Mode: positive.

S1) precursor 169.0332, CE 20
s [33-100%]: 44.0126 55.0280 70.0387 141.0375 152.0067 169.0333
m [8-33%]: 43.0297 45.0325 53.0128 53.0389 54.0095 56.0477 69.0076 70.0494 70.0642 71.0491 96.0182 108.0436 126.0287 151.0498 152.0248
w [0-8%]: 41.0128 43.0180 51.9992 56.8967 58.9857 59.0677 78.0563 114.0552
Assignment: Ion formula probably C5H5N4O3+. Class: Imidazopyrimidines. Elutes at 143 s.
Fragment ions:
  169.0333 precursor
  126.0287 C4H4N3O2+
  96.0182 C3H2N3O+
  69.0076 C2HN2O+
  55.0280 C2H3N2+
  53.0128 C2HN2+
  45.0325 C2H5O+
  44.0126 CH2NO+
  43.0180 C2H3O+

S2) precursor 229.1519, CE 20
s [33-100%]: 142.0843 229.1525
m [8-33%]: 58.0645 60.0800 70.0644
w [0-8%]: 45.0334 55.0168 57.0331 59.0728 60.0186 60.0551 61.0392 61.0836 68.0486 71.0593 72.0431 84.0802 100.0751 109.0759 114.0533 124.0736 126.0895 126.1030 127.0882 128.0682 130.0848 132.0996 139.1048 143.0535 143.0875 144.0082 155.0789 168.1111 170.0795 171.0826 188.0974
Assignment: [M]+ of C11H21N2O3; best candidate, uncertain: Tmap, CC(C(=O)N1CCCC1C(=O)[O-])[N+](C)(C)C. Elutes at 141 s.
Fragment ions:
  229.1525 precursor
  170.0795 C8H12NO3+
  142.0843 C7H12NO2+
  124.0736 C7H10NO+
  114.0533 C5H8NO2+
  70.0644 C4H8N+
  68.0486 C4H6N+
  60.0800 C3H10N+
  58.0645 C3H8N+
Candidates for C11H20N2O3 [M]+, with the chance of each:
  Tmap, CC(C(=O)N1CCCC1C(=O)[O-])[N+](C)(C)C: 0.69
  not listed: 0.31

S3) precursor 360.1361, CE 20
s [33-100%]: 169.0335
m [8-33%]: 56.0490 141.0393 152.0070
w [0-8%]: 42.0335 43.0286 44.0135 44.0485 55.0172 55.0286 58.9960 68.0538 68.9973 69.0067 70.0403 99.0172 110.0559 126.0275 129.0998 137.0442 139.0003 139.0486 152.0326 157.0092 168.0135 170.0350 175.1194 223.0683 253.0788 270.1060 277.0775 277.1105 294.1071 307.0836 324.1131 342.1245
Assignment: Small ions: 56.0490 C3H6N+. Formula candidates: C14H22N3O8+ 0.48. Elutes at 143 s.

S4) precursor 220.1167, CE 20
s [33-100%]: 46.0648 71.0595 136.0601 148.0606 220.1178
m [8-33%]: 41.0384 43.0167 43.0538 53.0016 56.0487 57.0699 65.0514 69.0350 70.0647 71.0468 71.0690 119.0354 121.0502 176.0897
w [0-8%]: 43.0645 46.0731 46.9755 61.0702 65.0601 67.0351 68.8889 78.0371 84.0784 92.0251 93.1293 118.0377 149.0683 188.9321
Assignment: Small ions: 71.0595 C3H7N2+, 70.0647 C4H8N+, 57.0699 C4H9+, 56.0487 C3H6N+, 46.0648 C2H8N+, 43.0538 C3H7+, 43.0167 C2H3O+, 41.0384 C3H5+. Often a marker: 70.0647 (proline immonium); isomers are possible. Formula candidates: C9H18NO5+ 0.42. Elutes at 144 s.

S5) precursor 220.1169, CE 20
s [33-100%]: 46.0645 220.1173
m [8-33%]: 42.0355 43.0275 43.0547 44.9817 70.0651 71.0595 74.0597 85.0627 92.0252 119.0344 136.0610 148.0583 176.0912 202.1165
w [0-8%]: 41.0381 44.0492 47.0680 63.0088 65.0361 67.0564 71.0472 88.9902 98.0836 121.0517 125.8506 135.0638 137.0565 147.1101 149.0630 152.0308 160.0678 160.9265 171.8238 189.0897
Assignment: Ion formula probably C9H18NO5+. This scan alone may not settle the call. Elutes at 144 s.
Fragment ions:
  220.1173 precursor
  176.0912 C7H14NO4+
  148.0583 C5H10NO4+
  136.0610 C4H10NO4+
  135.0638 C5H11O4+
  119.0344 C4H7O4+
  85.0627 C5H9O+
  74.0597 C3H8NO+
  71.0472 C4H7O+
  70.0651 C4H8N+
  46.0645 C2H8N+
  44.0492 C2H6N+
  43.0547 C3H7+
  42.0355 C2H4N+
  41.0381 C3H5+

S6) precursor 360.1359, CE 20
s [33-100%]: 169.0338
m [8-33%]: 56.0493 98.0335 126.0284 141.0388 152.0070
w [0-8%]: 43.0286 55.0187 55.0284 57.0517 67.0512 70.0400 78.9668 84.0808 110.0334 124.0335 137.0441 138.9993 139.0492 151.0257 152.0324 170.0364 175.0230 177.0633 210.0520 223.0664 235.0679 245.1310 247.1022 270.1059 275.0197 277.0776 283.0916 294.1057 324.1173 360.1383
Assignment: Small ions: 56.0493 C3H6N+, 55.0284 C2H3N2+. Formula candidates: C14H22N3O8+ 0.11. Elutes at 143 s.

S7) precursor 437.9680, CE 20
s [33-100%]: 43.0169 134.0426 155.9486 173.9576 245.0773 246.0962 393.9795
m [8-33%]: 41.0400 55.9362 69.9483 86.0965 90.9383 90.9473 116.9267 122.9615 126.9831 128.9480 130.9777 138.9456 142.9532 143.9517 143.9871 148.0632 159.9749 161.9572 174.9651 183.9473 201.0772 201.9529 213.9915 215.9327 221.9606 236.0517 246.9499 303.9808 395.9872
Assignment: Reads as inorganic or metal-containing ion. Elutes at 141 s.

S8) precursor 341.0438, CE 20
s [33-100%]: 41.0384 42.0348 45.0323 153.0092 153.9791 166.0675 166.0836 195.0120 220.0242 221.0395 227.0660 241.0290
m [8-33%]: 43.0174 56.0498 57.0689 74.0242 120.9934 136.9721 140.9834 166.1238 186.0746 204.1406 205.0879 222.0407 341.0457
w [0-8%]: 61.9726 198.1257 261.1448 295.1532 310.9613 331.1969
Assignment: Ion formula probably C10H17N2O7S2+. This scan alone may not settle the call. Elutes at 141 s.
Fragment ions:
  341.0457 precursor
  220.0242 C7H10NO5S+
  205.0879 C9H17O3S+
  186.0746 C8H12NO4+
  166.0836 C9H12NO2+
  166.0675 C9H12NS+
  153.9791 C2H4NO5S+
  153.0092 C6H5N2OS+
  120.9934 C3H5O3S+
  74.0242 C2H4NO2+
  57.0689 C4H9+
  56.0498 C3H6N+
  45.0323 C2H5O+
  43.0174 C2H3O+
  42.0348 C2H4N+
  41.0384 C3H5+
Candidates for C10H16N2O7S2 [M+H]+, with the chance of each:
  NC(CSSC(C(=O)CCC(=O)O)C(N)C(=O)O)C(=O)O: 0.28
  not listed: 0.72

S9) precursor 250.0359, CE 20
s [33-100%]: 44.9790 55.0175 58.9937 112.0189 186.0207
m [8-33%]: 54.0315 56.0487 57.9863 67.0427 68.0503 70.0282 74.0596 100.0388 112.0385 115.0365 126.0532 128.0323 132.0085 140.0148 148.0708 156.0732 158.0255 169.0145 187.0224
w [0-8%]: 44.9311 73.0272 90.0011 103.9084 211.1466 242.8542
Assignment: Ion formula probably C8H12NO6S+. Elutes at 141 s.
Fragment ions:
  186.0207 C7H8NO3S+
  169.0145 C4H9O5S+
  158.0255 C6H8NO2S+
  140.0148 C6H6NOS+
  128.0323 C5H6NO3+
  126.0532 C6H8NO2+
  112.0385 C5H6NO2+
  100.0388 C4H6NO2+
  90.0011 C2H4NOS+
  74.0596 C3H8NO+
  73.0272 C3H5O2+
  70.0282 C3H4NO+
  68.0503 C4H6N+
  58.9937 C2H3S+
  56.0487 C3H6N+
  55.0175 C3H3O+
  44.9790 CHS+

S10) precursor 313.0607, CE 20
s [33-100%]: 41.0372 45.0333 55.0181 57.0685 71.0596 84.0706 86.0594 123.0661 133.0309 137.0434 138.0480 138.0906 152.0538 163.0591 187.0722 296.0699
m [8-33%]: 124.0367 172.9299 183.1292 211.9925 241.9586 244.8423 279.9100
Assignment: Ion formula probably C10H14N2NaO8+. This ion alone may not settle the call. Elutes at 143 s.
Fragment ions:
  187.0722 C7H11N2O4+
  163.0591 C6H11O5+
  152.0538 C4H10NO5+
  138.0906 C8H12NO+
  137.0434 C4H9O5+
  124.0367 C4H7NNaO2+
  123.0661 C4H11O4+
  86.0594 C4H8NO+
  71.0596 C3H7N2+
  57.0685 C4H9+
  55.0181 C3H3O+
  45.0333 C2H5O+
  41.0372 C3H5+

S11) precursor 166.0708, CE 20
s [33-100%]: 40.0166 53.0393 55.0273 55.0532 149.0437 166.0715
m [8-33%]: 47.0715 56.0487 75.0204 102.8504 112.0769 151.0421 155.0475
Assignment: Tentatively 7-MeG, Cn1cnc2nc(N)nc(O)c21 or a related isomer (C6H7N5O, [M+H]+). Class: Imidazopyrimidines. This scan alone may not settle the call. Elutes at 142 s.
Fragment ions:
  166.0715 precursor
  149.0437 C6H5N4O+
  56.0487 C3H6N+
  55.0273 C2H3N2+
  40.0166 C2H2N+
Candidates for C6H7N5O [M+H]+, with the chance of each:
  7-MeG, Cn1cnc2nc(N)nc(O)c21: 0.36
  9-Methylguanine, Cn1cnc2c(O)nc(N)nc21: 0.10
  1-Methylguanine, Cn1c(N)nc2nc[nH]c2c1=O: 0.05
  not listed: 0.49

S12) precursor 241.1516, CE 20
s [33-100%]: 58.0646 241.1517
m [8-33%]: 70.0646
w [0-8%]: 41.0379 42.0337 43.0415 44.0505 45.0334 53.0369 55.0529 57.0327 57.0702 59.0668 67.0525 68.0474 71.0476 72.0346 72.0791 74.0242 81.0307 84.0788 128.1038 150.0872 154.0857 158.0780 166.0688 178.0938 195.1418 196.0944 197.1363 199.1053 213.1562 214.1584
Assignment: Ion formula probably C12H21N2O3+. Elutes at 143 s.
Fragment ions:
  241.1517 precursor
  196.0944 C10H14NO3+
  72.0791 C4H10N+
  70.0646 C4H8N+
  58.0646 C3H8N+
  57.0327 C3H5O+
  53.0369 C4H5+
  45.0334 C2H5O+
  44.0505 C2H6N+
  42.0337 C2H4N+

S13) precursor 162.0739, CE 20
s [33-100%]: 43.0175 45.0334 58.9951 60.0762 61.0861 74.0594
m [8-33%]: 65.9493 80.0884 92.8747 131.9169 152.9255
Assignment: Ion formula probably C6H12NO4+. This scan alone may not settle the call. Some main peaks are unassigned, so the spectrum may be mixed. Elutes at 142 s.

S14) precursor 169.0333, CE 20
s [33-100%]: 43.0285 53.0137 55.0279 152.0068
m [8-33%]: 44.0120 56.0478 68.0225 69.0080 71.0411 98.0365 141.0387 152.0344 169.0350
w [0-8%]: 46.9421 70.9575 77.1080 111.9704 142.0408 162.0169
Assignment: Ion formula probably C5H5N4O3+. Class: Imidazopyrimidines. Elutes at 144 s.
Fragment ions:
  169.0350 precursor
  141.0387 C4H5N4O2+
  69.0080 C2HN2O+
  55.0279 C2H3N2+
  53.0137 C2HN2+
  44.0120 CH2NO+

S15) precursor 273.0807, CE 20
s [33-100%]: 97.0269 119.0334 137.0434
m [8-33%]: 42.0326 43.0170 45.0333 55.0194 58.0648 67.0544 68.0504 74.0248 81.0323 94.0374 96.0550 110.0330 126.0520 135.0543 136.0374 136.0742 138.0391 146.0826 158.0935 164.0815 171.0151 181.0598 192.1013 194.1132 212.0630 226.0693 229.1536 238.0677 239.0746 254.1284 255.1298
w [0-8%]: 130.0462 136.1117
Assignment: Possibly a dimer of the ion at 137.0434. Small ions: 74.0248 C2H4NO2+, 68.0504 C4H6N+, 67.0544 C5H7+, 58.0648 C3H8N+, 55.0194 C3H3O+, 45.0333 C2H5O+, 43.0170 C2H3O+, 42.0326 C2H4N+. Formula candidates: C9H13N4O6+ 0.35. Elutes at 142 s.

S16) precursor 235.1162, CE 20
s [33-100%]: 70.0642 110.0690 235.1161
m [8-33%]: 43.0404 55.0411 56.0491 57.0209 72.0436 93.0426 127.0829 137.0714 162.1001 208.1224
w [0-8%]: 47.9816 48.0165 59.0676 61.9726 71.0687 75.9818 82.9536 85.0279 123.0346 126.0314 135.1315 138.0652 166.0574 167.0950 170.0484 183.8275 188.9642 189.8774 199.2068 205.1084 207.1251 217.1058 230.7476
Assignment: [M+H]+ of C11H14N4O2; best candidate, uncertain: Cyclo(his-pro), O=C1C(Cc2cnc[nH]2)N=C(O)C2CCCN12. Class: Carboxylic acids and derivatives. Elutes at 144 s.
Fragment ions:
  235.1161 precursor
  217.1058 C11H13N4O+
  207.1251 C10H15N4O+
  205.1084 C10H13N4O+
  162.1001 C9H12N3+
  138.0652 C6H8N3O+
  137.0714 C7H9N2O+
  110.0690 C5H8N3+
  93.0426 C5H5N2+
  85.0279 C4H5O2+
  72.0436 C3H6NO+
  70.0642 C4H8N+
  56.0491 C3H6N+
Candidates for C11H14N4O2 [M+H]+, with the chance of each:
  Cyclo(his-pro), O=C1C(Cc2cnc[nH]2)N=C(O)C2CCCN12: 0.61
  not listed: 0.39

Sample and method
Organism: Homo sapiens
Acquired on: Bruker TIMS tof MS
Run details: extract: FASP filtrate; material: urine; factor: Metabolite peak Area; sample source: Urine; chromatography: Reversed phase; Bruker Intensity Solo 1.8 C18-2 (2.1 × 100 mm 1.8 μm 90 Å)
Dataset: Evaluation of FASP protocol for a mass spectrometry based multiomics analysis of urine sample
